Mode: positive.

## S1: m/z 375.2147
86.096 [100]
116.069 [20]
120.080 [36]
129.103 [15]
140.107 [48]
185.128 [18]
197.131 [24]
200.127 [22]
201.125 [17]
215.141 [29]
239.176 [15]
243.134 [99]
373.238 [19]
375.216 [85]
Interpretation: Best ion formula, uncertain: C17H31N2O7+. A better scan would help confirm this. RT = 2.8 min.
Peaks:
- 375.216 C17H31N2O7+ precursor
- 243.134 C11H19N2O4+
- 239.176 C13H23N2O2+
- 200.127 C10H18NO3+
- 197.131 C15H17+
- 185.128 C9H17N2O2+
- 140.107 C8H14NO+
- 129.103 C6H13N2O+
- 120.080 C8H10N+
- 86.096 C5H12N+

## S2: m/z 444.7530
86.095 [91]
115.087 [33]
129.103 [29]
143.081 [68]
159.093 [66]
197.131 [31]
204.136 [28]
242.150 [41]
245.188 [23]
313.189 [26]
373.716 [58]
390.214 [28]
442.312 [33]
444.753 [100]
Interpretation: Small ions: 129.103 C6H13N2O+, 115.087 C5H11N2O+. RT = 2.8 min

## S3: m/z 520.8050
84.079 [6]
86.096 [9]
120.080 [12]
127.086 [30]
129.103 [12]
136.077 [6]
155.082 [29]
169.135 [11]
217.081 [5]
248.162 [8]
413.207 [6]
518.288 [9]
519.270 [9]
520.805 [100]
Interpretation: Small ions: 169.135 C9H17N2O+, 136.077 C8H10NO+, 129.103 C6H13N2O+, 120.080 C8H10N+, 86.096 C5H12N+. Often a marker: 136.077 (tyrosine immonium), 120.080 (phenylalanine immonium), 86.096 (leucine or isoleucine immonium); isomers are possible. RT = 2.8 min

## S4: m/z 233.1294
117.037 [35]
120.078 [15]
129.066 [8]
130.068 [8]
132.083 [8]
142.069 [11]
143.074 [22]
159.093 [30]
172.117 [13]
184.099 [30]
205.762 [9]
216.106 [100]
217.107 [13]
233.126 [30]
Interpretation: The ion is C13H17N2O2+. RT = 2.9 min

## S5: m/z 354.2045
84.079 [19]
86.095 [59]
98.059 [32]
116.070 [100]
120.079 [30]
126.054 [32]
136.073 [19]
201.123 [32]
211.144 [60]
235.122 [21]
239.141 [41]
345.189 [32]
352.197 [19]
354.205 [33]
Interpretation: Best ion formula, uncertain: C17H28N3O5+. A better scan would help confirm this. RT = 2.9 min.
Peaks:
- 354.205 C17H28N3O5+ precursor
- 239.141 C12H19N2O3+
- 235.122 C16H15N2+
- 211.144 C11H19N2O2+
- 201.123 C9H17N2O3+
- 136.073 C3H10N3O3+
- 126.054 C6H8NO2+
- 116.070 C5H10NO2+
- 98.059 C5H8NO+

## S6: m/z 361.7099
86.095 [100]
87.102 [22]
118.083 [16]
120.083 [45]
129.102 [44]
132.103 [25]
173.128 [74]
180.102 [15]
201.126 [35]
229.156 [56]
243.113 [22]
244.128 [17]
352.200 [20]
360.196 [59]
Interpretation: Small ions: 132.103 C6H14NO2+, 86.095 C5H12N+. Often a marker: 86.095 (leucine or isoleucine immonium); isomers are possible. RT = 3.1 min

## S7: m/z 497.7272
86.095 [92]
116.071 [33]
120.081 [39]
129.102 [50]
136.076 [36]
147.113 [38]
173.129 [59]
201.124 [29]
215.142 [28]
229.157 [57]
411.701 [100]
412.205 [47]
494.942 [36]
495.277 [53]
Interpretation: Small ions: 120.081 C8H10N+, 116.071 C5H10NO2+, 86.095 C5H12N+. Often a marker: 120.081 (phenylalanine immonium), 86.095 (leucine or isoleucine immonium); isomers are possible. RT = 3.1 min

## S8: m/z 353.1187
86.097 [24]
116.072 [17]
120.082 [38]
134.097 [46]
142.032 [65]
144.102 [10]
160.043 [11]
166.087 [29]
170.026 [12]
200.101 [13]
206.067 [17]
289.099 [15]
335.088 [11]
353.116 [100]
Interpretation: Best ion formula, uncertain: C16H21N2O5S+. A better scan would help confirm this. RT = 3.3 min.
Peaks:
- 353.116 C16H21N2O5S+ precursor
- 289.099 C15H17N2O2S+
- 170.026 C7H8NO2S+
- 166.087 C9H12NO2+
- 160.043 C6H10NO2S+
- 144.102 C7H14NO2+
- 142.032 C6H8NOS+
- 134.097 C9H12N+
- 120.082 C8H10N+
- 86.097 C5H12N+
Chance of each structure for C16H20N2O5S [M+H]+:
- 0.19 Benzylpenicilloic acid, CC1(C)SC(C(NC(=O)Cc2ccccc2)C(=O)O)NC1C(=O)O
- 0.05 NC(CC(=O)O)C(=O)CCC(=S)NC(Cc1ccccc1)C(=O)O
- 0.76 not listed

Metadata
Organism or sample type: Mus musculus
MS platform: maXis
Study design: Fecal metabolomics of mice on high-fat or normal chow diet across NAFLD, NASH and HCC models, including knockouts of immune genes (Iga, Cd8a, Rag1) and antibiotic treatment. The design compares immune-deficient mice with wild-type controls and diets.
This injection: health: obese no IgA; material: feces; method: reverse phase C18, ESI positive, maXis Impact HD; time: 11 months; strain: C57Bl/6; treatment: high-fat diet; extract: ethanol-water (9:1); antibiotics: none; genotype: Iga knockout
Data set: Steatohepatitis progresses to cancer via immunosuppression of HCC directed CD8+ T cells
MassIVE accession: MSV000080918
